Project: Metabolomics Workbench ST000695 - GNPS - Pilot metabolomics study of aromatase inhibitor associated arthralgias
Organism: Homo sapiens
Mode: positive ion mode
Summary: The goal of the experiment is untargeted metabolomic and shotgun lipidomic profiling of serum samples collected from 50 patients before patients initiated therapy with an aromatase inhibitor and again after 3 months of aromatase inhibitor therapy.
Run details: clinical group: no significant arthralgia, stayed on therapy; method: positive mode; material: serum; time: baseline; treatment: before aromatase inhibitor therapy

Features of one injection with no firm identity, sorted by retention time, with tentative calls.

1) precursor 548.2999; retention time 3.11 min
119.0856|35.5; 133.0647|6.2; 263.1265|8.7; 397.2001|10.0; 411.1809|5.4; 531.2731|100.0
C33H42NO6+; most likely C33H38O6 as [M+NH4]+. No structure assigned.
Assigned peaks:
119.0856 C9H11+
133.0647 C9H9O+
263.1265 C15H19O4+
397.2001 C24H29O5+
411.1809 C24H27O6+
531.2731 C33H39O6+

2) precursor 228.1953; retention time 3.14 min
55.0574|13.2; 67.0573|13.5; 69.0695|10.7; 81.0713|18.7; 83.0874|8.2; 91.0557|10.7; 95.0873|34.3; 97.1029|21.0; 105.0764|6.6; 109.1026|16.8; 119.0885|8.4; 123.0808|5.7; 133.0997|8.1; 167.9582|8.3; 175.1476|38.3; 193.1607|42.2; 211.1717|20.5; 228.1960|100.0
Ion formula C13H26NO2+; adduct and structure open. A better scan would help confirm this.

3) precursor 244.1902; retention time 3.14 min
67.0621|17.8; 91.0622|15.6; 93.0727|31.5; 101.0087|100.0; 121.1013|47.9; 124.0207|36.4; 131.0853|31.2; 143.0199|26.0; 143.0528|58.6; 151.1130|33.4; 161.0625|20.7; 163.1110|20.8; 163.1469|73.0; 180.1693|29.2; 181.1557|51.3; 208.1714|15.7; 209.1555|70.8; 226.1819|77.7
No confident match or formula.

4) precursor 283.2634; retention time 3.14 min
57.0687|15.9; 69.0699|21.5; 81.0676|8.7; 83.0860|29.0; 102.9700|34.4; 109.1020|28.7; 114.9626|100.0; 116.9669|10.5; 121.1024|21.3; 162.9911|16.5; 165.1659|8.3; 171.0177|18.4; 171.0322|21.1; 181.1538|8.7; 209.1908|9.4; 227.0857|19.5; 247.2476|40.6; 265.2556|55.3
Fragments with one fitting formula: 109.1020 C8H13+, 83.0860 C6H11+, 69.0699 C5H9+.

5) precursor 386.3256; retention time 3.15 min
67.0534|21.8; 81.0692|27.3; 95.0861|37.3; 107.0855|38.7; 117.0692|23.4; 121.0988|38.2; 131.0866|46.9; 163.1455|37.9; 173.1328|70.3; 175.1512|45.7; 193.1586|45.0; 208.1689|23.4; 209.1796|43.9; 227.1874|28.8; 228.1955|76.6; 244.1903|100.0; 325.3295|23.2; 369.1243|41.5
Candidate ion formulas, none certain: C22H44NO4+ (score 0.61, explains 67%). If C22H44NO4+: assigned ions: 244.1903 C13H26NO3+, 228.1955 C13H26NO2+, 208.1689 C13H22NO+, 193.1586 C13H21O+, 173.1328 C13H17+, 131.0866 C10H11+, 117.0692 C9H9+, 107.0855 C8H11+, 95.0861 C7H11+, 81.0692 C6H9+, 67.0534 C5H7+.

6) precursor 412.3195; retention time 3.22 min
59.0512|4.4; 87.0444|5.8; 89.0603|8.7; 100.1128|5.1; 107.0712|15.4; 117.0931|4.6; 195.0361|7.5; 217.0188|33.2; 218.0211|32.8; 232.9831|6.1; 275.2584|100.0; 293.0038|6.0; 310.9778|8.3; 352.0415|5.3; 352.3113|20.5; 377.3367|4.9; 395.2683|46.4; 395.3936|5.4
Fragments with one fitting formula: 107.0712 C4H11O3+, 100.1128 C6H14N+, 89.0603 C4H9O2+, 87.0444 C4H7O2+.

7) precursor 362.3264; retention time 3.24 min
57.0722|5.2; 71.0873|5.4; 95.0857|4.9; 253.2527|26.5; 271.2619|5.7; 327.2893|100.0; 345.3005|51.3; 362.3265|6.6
Probably MG 17:0, C20H40O4, as [M+NH4]+.
Assigned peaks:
95.0857 C7H11+
253.2527 C17H33O+
271.2619 C17H35O2+
327.2893 C20H39O3+
345.3005 C20H41O4+
362.3265 C20H44NO4+ precursor

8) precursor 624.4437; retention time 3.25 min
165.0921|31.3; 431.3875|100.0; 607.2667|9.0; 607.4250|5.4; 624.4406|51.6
Candidate ion formulas, none certain: C42H58NO3+ (score 0.09, explains 69%); C35H62NO8+ (score 0.08, explains 71%).

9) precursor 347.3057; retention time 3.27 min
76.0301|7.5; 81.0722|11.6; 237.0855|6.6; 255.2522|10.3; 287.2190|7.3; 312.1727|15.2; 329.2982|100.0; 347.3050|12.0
Ion formula probably C20H41O4+. The selected precursor is its M+2 isotope peak.

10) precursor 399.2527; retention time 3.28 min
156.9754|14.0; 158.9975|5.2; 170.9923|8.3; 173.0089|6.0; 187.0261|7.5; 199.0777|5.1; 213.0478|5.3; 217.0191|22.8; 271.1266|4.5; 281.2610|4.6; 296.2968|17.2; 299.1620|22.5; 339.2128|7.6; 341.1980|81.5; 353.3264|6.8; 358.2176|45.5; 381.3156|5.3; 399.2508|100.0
Ion formula probably C18H40O7P+. A better scan would help confirm this.

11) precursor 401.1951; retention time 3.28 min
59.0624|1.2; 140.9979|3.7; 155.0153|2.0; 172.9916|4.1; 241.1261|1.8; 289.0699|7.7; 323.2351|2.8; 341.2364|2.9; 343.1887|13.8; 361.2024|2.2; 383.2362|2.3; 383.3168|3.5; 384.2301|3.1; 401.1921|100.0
Ion formula probably C21H30NaO6+. A better scan would help confirm this.

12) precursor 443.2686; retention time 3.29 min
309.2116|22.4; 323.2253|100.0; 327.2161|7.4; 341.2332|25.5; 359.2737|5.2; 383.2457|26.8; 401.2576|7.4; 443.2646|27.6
Candidate ion formulas, none certain: C20H45O6P2+ (score 0.18, explains 93%).

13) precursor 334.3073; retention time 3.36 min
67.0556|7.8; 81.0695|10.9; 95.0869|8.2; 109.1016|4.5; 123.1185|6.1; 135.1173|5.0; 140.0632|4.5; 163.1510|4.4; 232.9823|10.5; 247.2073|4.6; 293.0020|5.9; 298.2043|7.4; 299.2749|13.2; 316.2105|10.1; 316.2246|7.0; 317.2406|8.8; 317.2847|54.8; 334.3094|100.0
Fragments with one fitting formula: 109.1016 C8H13+, 81.0695 C6H9+.

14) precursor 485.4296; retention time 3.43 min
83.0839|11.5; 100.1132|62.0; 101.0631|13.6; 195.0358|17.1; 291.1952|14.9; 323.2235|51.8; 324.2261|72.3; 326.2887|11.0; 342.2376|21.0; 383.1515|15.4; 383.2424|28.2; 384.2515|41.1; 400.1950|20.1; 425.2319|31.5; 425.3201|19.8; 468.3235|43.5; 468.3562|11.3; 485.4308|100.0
Fragments with one fitting formula: 100.1132 C6H14N+.

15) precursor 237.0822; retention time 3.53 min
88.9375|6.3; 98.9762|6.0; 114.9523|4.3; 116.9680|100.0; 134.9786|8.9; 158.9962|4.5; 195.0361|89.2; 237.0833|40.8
Probably not a sample metabolite as such: calcium adduct ion, CaC8H21O3S+.
